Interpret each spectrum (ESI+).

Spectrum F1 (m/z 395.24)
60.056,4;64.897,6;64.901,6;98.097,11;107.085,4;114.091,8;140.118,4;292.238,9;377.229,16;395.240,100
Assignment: Fragments with one fitting formula: 140.118 C7H14N3+, 114.091 C6H12NO+, 107.085 C8H11+, 98.097 C6H12N+. Retention 3.0 min.

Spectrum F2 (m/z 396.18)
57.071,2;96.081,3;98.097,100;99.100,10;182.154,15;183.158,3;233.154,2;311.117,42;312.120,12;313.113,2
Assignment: Tentatively CC(C)CC(=O)N1CCCC(COc2cccc3c2C(N)=NS(=O)(=O)N3)C1 (C18H26N4O4S, [M+H]+). What was isolated is the M+1 isotope of that ion. Retention 3.2 min.

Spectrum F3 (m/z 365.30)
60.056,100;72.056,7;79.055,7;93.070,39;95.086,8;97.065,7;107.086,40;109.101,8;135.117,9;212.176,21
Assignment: Ion formula probably C21H38N3O2+. What was isolated is the M+1 isotope of that ion. Retention 3.2 min.

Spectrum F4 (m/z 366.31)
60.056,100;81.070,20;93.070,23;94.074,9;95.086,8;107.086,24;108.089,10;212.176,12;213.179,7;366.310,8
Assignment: Fragments with one fitting formula: 107.086 C8H11+, 95.086 C7H11+, 93.070 C7H9+, 81.070 C6H9+. Retention 3.2 min.

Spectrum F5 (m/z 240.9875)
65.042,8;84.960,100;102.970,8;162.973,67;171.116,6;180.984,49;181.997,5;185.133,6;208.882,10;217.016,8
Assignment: Reads as inorganic or metal-containing ion. Retention 3.0 min.

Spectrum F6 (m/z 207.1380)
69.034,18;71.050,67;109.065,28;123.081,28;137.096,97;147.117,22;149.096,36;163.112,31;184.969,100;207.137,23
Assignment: Fragments with one fitting formula: 147.117 C11H15+, 123.081 C8H11O+, 109.065 C7H9O+, 71.050 C4H7O+, 69.034 C4H5O+. Retention 3.0 min.

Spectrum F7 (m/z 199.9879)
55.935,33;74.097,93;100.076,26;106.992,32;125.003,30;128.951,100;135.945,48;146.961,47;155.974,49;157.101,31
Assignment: Reads as iron adduct ion (FeC5H8N2O3+). Retention 3.0 min.

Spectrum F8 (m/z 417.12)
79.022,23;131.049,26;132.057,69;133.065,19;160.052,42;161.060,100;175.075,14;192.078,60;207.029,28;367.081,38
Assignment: Unassigned. Retention 2.9 min.

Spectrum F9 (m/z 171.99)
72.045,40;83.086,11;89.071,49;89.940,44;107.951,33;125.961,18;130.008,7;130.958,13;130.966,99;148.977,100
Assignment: Reads as inorganic or metal-containing ion. Retention 3.1 min.

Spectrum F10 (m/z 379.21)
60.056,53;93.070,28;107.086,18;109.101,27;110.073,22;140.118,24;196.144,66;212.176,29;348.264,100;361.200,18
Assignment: Fragments with one fitting formula: 140.118 C7H14N3+, 109.101 C8H13+, 107.086 C8H11+, 93.070 C7H9+. Retention 3.3 min.

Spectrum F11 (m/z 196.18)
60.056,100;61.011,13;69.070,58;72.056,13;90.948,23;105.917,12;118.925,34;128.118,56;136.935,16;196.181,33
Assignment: Fragments with one fitting formula: 128.118 C6H14N3+, 72.056 C2H6N3+, 69.070 C5H9+. Retention 2.8 min.

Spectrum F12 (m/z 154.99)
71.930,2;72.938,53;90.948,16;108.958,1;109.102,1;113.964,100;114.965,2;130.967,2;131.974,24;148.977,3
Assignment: Reads as inorganic or metal-containing ion. Retention 3.0 min.

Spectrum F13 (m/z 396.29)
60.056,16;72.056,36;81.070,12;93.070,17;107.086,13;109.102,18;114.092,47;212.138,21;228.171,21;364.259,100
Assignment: Fragments with one fitting formula: 114.092 C6H12NO+, 109.102 C8H13+, 107.086 C8H11+, 93.070 C7H9+, 81.070 C6H9+, 72.056 C2H6N3+. Retention 3.0 min.

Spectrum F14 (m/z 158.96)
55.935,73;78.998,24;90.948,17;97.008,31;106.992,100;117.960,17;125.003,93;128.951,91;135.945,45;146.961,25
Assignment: Reads as inorganic or metal-containing ion. Retention 2.9 min.

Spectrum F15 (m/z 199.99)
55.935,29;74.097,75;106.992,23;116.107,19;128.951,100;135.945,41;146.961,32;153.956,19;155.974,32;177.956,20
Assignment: Reads as iron adduct ion (FeC4H13O3Cl+). Retention 2.9 min.

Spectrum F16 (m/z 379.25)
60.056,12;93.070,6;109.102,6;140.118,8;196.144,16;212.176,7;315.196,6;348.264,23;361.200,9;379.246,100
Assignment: Fragments with one fitting formula: 140.118 C7H14N3+, 109.102 C8H13+, 93.070 C7H9+. Retention 3.3 min.

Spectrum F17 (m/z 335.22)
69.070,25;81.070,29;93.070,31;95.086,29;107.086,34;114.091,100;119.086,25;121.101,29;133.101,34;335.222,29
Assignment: Fragments with one fitting formula: 133.101 C10H13+, 119.086 C9H11+, 114.091 C6H12NO+, 107.086 C8H11+, 95.086 C7H11+, 93.070 C7H9+, 81.070 C6H9+, 69.070 C5H9+. Retention 3.0 min.

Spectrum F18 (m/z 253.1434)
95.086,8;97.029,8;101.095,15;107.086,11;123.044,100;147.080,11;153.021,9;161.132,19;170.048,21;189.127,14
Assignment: Fragments with one fitting formula: 161.132 C12H17+, 123.044 C7H7O2+, 107.086 C8H11+, 97.029 C5H5O2+, 95.086 C7H11+. Retention 3.1 min.

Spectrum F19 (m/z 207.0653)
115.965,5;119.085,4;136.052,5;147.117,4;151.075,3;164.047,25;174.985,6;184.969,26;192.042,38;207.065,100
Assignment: Fragments with one fitting formula: 119.085 C9H11+. Retention 3.0 min.

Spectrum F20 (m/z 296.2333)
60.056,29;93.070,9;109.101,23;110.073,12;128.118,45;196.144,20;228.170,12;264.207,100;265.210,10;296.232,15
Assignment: Fragments with one fitting formula: 128.118 C6H14N3+, 109.101 C8H13+, 93.070 C7H9+. Retention 3.0 min.

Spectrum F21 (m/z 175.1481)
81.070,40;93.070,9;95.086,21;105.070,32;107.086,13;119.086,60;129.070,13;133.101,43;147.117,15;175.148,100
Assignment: Fragments with one fitting formula: 147.117 C11H15+, 133.101 C10H13+, 119.086 C9H11+, 107.086 C8H11+, 105.070 C8H9+, 95.086 C7H11+, 93.070 C7H9+, 81.070 C6H9+. Retention 3.0 min.

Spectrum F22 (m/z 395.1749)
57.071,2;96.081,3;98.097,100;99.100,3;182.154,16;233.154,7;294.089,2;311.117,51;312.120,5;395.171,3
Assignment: Fragments with one fitting formula: 98.097 C6H12N+. Retention 3.2 min.

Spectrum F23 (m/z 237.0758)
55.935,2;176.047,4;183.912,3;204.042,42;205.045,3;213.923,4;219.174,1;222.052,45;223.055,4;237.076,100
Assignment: Unassigned. Retention 3.3 min.

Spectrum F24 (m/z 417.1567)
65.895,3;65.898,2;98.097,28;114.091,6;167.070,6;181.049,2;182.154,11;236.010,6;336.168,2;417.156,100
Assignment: Fragments with one fitting formula: 114.091 C6H12NO+, 98.097 C6H12N+. Retention 3.2 min.

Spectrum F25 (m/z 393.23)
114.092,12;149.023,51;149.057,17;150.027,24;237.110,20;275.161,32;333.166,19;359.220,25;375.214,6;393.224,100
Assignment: Fragments with one fitting formula: 114.092 C6H12NO+. Retention 2.9 min.

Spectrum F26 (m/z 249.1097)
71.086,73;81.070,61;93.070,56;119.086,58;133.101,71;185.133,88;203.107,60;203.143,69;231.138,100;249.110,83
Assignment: Fragments with one fitting formula: 133.101 C10H13+, 119.086 C9H11+, 93.070 C7H9+, 81.070 C6H9+, 71.086 C5H11+. Retention 3.0 min.

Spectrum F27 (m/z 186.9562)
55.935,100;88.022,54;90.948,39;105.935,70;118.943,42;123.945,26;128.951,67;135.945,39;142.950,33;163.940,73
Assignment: Reads as inorganic or metal-containing ion. Retention 2.8 min.

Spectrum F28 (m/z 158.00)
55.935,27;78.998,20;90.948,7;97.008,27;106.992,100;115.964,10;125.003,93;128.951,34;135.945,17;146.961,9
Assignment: Reads as inorganic or metal-containing ion. Retention 3.2 min.

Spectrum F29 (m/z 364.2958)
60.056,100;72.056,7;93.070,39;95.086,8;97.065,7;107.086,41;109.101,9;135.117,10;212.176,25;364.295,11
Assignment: Fragments with one fitting formula: 109.101 C8H13+, 107.086 C8H11+, 97.065 C6H9O+, 95.086 C7H11+, 93.070 C7H9+. Retention 3.2 min.

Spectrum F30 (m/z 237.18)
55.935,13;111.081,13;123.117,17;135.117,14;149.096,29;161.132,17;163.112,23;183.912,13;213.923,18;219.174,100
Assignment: No confident match or formula. Retention 3.2 min.

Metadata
Species: Euphorbiaceae
MS platform: Q-Exactive Plus
Study design: Crude ethyl acetate extracts of many endemic New Caledonian Euphorbiaceae plant specimens were profiled by untargeted LC-MS/MS for biodiversity and natural product discovery. Each run is a different specimen extract.
Preparation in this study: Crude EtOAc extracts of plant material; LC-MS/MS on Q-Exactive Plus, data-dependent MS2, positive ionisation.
Setting: New Caledonia
Material: plant crude extract
Method: Q-Exactive Plus, ddMS2, positive mode
Extract: ethyl acetate
Study: New Caledonian Euphorbiaceae part2
Repository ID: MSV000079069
